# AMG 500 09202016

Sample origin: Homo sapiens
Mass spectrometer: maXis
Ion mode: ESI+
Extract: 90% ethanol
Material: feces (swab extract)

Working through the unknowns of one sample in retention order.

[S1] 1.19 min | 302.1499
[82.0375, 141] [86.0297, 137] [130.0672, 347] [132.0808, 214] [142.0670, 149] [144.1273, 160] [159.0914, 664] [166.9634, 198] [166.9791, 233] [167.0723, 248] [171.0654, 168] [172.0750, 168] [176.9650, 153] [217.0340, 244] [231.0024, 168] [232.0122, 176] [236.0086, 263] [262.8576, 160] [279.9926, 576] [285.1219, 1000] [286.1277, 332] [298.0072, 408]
C16H20N3O3+; most likely C16H19N3O3 as [M+H]+. No structure assigned. Much of the strong signal is not assigned to this ion.

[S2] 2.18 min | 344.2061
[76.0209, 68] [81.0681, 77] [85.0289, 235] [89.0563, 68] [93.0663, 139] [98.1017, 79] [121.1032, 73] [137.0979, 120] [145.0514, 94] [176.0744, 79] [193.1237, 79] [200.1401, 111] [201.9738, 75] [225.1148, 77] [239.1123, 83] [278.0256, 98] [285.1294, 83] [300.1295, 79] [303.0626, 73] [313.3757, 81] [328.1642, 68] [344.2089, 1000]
Low-mass fragments fit 85.0289 C4H5O2+.

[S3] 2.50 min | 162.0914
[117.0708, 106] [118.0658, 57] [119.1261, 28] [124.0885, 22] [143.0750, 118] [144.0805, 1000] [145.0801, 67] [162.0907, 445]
Ion formula probably C10H12NO+. This ion alone may not settle the call.
Annotated peaks: 162.0907: C10H12NO+ precursor; 144.0805: C10H10N+ loss of H2O; 118.0658: C8H8N+ loss of C2H4O

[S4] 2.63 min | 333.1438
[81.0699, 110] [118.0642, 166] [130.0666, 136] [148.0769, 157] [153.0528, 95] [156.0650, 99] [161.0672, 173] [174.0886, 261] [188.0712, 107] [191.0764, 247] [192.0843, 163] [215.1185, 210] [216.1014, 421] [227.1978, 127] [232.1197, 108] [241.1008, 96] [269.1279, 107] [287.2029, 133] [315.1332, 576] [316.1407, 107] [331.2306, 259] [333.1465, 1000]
Neutral losses: H2O to 315.1332, CH2O2 + H2O to 269.1279. Low-mass fragments fit 118.0642 C8H8N+, 81.0699 C6H9+.

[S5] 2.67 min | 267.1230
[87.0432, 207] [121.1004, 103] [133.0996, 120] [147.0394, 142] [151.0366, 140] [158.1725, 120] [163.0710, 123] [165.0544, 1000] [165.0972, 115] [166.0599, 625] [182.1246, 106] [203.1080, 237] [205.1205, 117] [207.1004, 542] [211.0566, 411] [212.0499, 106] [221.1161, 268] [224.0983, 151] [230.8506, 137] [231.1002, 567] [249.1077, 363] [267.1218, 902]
C14H19O5+; most likely C14H18O5 as [M+H]+. No structure assigned.

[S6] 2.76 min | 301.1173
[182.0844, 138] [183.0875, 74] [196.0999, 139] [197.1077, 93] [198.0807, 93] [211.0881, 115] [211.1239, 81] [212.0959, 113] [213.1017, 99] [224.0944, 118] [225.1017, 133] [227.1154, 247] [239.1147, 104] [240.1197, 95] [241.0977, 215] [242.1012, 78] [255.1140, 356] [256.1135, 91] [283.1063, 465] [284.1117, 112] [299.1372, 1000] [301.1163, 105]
C16H17N2O4+; most likely C16H16N2O4 as [M+H]+. No structure assigned.

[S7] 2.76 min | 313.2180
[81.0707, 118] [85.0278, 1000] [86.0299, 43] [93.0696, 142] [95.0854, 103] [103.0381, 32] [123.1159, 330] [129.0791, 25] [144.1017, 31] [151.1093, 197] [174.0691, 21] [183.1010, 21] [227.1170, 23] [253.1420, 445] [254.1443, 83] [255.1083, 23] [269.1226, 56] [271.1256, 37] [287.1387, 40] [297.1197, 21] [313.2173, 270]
Low-mass fragments fit 123.1159 C9H15+, 95.0854 C7H11+, 93.0696 C7H9+, 85.0278 C4H5O2+.

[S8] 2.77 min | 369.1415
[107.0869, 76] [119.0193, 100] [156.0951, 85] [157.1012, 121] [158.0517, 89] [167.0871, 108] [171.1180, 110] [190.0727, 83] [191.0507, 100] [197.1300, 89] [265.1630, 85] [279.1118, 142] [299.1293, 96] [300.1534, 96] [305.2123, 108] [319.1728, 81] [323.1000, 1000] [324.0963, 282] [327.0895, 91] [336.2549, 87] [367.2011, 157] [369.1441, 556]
Neutral losses: C2H6O to 323.1000. Low-mass fragments fit 157.1012 C12H13+.
